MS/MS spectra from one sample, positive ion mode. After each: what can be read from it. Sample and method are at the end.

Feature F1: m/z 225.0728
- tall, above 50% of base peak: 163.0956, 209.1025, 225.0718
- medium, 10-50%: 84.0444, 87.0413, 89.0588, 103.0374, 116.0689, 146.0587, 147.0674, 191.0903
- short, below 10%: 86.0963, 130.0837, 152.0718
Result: Ion formula C9H14NaO5+; adduct and structure open. This ion alone may not settle the call. Much of the strong signal is not assigned to this ion. Elutes at 1.0 min.

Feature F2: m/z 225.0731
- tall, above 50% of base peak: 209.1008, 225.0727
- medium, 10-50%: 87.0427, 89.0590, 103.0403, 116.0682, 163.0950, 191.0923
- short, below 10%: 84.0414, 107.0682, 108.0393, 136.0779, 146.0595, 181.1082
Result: Ion formula probably C9H14NaO5+. This ion alone may not settle the call. Much of the strong signal is not assigned to this ion. Elutes at 1.0 min.

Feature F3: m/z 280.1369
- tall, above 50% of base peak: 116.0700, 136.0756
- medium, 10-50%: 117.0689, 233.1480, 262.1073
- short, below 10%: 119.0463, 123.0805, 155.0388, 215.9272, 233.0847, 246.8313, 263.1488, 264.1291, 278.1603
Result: Fragments with one fitting formula: 136.0756 C8H10NO+, 123.0805 C8H11O+, 117.0689 C9H9+, 116.0700 C5H10NO2+. Commonly read as 136.0756 (tyrosine immonium), though other structures fit. Ranked ion formulas (unconfirmed): C15H22NO2S+, score 0.21. Elutes at 1.1 min.

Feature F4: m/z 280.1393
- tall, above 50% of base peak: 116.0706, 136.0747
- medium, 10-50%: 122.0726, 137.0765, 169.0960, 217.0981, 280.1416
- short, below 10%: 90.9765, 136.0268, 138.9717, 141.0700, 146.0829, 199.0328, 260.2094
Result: Ion formula probably C11H22NO7+. This scan alone may not settle the call. (p = 0.77). Elutes at 1.1 min.
Peaks: 116.0706: C5H10NO2+; 122.0726: C8H10O+•; 136.0747: C8H10NO+

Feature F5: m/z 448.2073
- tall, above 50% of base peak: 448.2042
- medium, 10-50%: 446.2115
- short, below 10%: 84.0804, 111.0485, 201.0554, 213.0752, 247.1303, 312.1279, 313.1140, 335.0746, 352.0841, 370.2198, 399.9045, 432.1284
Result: Fragments with one fitting formula: 84.0804 C5H10N+. Commonly read as 84.0804 (lysine or pipecolate immonium), though other structures fit. Elutes at 1.2 min.

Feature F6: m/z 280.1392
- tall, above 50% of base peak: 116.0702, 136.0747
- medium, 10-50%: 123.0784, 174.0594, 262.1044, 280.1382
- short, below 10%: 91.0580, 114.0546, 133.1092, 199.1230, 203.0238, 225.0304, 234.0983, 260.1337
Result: Ion formula probably C11H22NO7+. This scan alone may not settle the call. (p = 0.80). Elutes at 1.2 min.
Peaks: 114.0546: C5H8NO2+; 116.0702: C5H10NO2+; 136.0747: C8H10NO+; 280.1382: C11H22NO7+ (precursor)

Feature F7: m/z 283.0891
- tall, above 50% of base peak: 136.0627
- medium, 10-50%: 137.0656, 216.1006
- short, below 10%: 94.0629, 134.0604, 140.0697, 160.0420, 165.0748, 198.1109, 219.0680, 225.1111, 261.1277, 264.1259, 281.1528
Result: No confident match or formula. Elutes at 1.2 min.

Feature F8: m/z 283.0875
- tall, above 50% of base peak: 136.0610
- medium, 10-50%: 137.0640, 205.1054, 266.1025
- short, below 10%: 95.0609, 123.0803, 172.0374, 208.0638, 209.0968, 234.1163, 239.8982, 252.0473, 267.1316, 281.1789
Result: Fragments with one fitting formula: 95.0609 C5H7N2+. Elutes at 1.2 min.

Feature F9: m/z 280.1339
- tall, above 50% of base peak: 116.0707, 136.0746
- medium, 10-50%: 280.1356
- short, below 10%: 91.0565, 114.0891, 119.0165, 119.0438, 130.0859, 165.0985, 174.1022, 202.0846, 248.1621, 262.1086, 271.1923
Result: Ion formula probably C18H18NO2+. This scan alone may not settle the call. (p = 0.69). Elutes at 1.3 min.
Peaks: 116.0707: C5H10NO2+; 130.0859: C6H12NO2+; 136.0746: C8H10NO+; 202.0846: C12H12NO2+ (C6H6 lost)

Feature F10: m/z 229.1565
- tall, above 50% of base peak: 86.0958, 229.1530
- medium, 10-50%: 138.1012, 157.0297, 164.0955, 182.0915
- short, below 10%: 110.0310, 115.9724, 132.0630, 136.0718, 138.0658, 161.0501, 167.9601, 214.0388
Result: No confident match or formula. Elutes at 1.3 min.

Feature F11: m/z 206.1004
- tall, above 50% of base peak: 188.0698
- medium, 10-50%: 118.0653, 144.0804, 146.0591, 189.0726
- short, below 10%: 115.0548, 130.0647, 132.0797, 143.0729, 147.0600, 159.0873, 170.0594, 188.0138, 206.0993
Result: Fragments with one fitting formula: 144.0804 C10H10N+, 118.0653 C8H8N+. Elutes at 1.3 min.

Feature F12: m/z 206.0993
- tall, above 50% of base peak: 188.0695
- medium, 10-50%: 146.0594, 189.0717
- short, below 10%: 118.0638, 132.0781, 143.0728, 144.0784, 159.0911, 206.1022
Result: Fragments with one fitting formula: 118.0638 C8H8N+. Elutes at 1.4 min.

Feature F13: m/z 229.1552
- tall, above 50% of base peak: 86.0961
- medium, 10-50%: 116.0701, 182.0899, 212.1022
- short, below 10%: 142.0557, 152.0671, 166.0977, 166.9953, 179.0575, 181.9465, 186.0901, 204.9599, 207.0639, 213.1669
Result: C11H21N2O3+; most likely C11H20N2O3 as [M+H]+. No structure assigned. This scan alone may not settle the call. (p = 0.78). Elutes at 1.4 min.
Peaks: 86.0961: C5H12N+; 116.0701: C5H10NO2+
Possible structures for C11H20N2O3 [M+H]+ (probability): H-Ile-Pro-OH, CCC(C)C(N)C(=O)N1CCCC1C(=O)O (0.06); Leucylproline, CC(C)CC(N)C(=O)N1CCCC1C(=O)O (0.05); something else (0.89)

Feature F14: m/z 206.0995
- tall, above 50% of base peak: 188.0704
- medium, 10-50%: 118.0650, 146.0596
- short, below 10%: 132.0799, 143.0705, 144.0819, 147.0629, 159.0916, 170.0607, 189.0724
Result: Fragments with one fitting formula: 132.0799 C9H10N+, 118.0650 C8H8N+. Elutes at 1.4 min.

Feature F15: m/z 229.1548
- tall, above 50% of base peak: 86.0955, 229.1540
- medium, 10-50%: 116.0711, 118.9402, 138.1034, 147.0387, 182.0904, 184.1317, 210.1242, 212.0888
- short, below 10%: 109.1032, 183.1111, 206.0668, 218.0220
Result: Ion formula C11H21N2O3+; adduct and structure open. This scan alone may not settle the call. Elutes at 1.4 min.

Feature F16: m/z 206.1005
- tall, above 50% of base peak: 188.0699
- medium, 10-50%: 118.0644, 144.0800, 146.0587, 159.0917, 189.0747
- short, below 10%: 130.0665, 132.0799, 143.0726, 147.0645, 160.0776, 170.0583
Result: Fragments with one fitting formula: 144.0800 C10H10N+, 132.0799 C9H10N+, 118.0644 C8H8N+. Elutes at 1.4 min.

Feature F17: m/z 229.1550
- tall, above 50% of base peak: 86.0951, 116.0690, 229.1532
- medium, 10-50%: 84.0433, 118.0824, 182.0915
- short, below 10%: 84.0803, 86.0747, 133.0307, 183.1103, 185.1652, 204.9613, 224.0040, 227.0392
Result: C11H21N2O3+; most likely C11H20N2O3 as [M+H]+. No structure assigned. Elutes at 1.4 min.

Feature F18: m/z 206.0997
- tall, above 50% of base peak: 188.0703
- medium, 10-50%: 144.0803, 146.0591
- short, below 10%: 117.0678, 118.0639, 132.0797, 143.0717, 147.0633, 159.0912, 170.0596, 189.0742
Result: Fragments with one fitting formula: 144.0803 C10H10N+, 118.0639 C8H8N+. Elutes at 1.4 min.

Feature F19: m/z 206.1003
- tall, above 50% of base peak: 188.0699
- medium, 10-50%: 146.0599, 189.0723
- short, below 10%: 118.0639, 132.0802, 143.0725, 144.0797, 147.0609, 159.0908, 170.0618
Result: Fragments with one fitting formula: 144.0797 C10H10N+, 118.0639 C8H8N+. Elutes at 1.4 min.

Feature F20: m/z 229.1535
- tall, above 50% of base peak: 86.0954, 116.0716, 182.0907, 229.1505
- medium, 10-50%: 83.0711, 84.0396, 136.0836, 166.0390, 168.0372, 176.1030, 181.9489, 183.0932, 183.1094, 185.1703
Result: Fragments with one fitting formula: 86.0954 C5H12N+. Commonly read as 86.0954 (leucine or isoleucine immonium), though other structures fit. Elutes at 1.4 min.

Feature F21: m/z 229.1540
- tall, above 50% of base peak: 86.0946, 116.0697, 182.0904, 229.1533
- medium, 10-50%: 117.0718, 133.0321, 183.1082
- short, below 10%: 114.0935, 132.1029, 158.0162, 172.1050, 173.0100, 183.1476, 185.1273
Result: C11H21N2O3+; most likely C11H20N2O3 as [M+H]+. No structure assigned. Elutes at 1.4 min.

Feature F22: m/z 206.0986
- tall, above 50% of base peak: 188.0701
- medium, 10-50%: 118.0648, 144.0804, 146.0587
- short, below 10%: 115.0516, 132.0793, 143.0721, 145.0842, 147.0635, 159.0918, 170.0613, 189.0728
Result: Fragments with one fitting formula: 144.0804 C10H10N+, 132.0793 C9H10N+, 118.0648 C8H8N+. Elutes at 1.4 min.

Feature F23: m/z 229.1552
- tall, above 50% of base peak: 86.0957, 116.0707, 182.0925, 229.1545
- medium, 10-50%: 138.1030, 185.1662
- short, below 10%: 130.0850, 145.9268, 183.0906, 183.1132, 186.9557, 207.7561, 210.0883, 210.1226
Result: C11H21N2O3+; most likely C11H20N2O3 as [M+H]+. No structure assigned. (p = 0.81). Elutes at 1.5 min.
Peaks: 86.0957: C5H12N+; 116.0707: C5H10NO2+; 130.0850: C6H12NO2+ (C5H9NO lost); 182.0925: C10H14O3+•; 229.1545: C11H21N2O3+ (precursor)
Possible structures for C11H20N2O3 [M+H]+ (probability): H-Ile-Pro-OH, CCC(C)C(N)C(=O)N1CCCC1C(=O)O (0.07); Leucylproline, CC(C)CC(N)C(=O)N1CCCC1C(=O)O (0.06); something else (0.87)

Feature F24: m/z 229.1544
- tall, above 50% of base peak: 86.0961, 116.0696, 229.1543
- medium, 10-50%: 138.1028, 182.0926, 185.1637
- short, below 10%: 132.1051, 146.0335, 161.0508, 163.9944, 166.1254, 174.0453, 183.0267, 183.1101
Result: C11H21N2O3+; most likely C11H20N2O3 as [M+H]+. No structure assigned. (p = 0.90). Elutes at 1.5 min.
Peaks: 86.0961: C5H12N+; 116.0696: C5H10NO2+; 182.0926: C10H14O3+•; 185.1637: C10H21N2O+ (CO2 lost); 229.1543: C11H21N2O3+ (precursor)
Possible structures for C11H20N2O3 [M+H]+ (probability): H-Ile-Pro-OH, CCC(C)C(N)C(=O)N1CCCC1C(=O)O (0.14); Leucylproline, CC(C)CC(N)C(=O)N1CCCC1C(=O)O (0.11); something else (0.75)

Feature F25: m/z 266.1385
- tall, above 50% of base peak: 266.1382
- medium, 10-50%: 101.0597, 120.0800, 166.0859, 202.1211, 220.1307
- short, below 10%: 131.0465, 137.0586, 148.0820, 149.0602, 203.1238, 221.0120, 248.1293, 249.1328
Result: Ion formula probably C14H20NO4+. This scan alone may not settle the call. (p = 0.81). Elutes at 1.7 min.
Peaks: 101.0597: C5H9O2+; 120.0800: C8H10N+; 137.0586: C8H9O2+; 166.0859: C9H12NO2+; 202.1211: C13H16NO+ (CH2O2 + H2O lost); 266.1382: C14H20NO4+ (precursor)

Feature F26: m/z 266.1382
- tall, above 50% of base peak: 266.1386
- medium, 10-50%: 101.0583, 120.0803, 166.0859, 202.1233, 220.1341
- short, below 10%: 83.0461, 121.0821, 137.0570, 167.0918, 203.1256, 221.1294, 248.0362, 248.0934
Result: Ion formula probably C14H20NO4+. This scan alone may not settle the call. (p = 0.81). Elutes at 1.7 min.
Peaks: 101.0583: C5H9O2+; 120.0803: C8H10N+; 166.0859: C9H12NO2+; 266.1386: C14H20NO4+ (precursor)

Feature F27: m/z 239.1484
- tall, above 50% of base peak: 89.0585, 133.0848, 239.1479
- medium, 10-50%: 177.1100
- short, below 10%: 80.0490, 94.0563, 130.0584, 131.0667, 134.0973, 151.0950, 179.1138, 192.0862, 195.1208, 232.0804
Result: [M+H]+ of C10H22O6; a weak lead is pentaethylene glycol, OCCOCCOCCOCCOCCO or something close to it. (p = 0.58). Elutes at 1.7 min.
Peaks: 89.0585: C4H9O2+; 133.0848: C6H13O3+; 151.0950: C6H15O4+ (C4H8O2 lost); 195.1208: C8H19O5+ (C2H4O lost); 239.1479: C10H23O6+ (precursor)
Possible structures for C10H22O6 [M+H]+ (probability): pentaethylene glycol, OCCOCCOCCOCCOCCO (0.43); something else (0.57)

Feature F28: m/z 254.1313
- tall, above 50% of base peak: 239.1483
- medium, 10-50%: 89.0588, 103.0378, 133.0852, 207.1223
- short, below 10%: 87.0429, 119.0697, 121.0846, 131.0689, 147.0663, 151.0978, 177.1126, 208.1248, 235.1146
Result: Unassigned. Elutes at 1.8 min.

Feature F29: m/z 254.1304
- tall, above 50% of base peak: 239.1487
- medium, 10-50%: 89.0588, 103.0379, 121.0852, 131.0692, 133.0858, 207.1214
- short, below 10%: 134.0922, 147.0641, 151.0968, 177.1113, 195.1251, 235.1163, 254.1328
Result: No annotation. Elutes at 1.8 min.

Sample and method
Source: Homo sapiens
Mass spectrometer: maXis
Preparation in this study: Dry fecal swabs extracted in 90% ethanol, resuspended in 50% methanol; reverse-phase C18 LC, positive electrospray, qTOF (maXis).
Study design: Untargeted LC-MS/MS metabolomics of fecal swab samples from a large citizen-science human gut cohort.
Clinical group: healthy
Material: feces
Extract: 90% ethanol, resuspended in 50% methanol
Data set: AmericanGut3K dataset
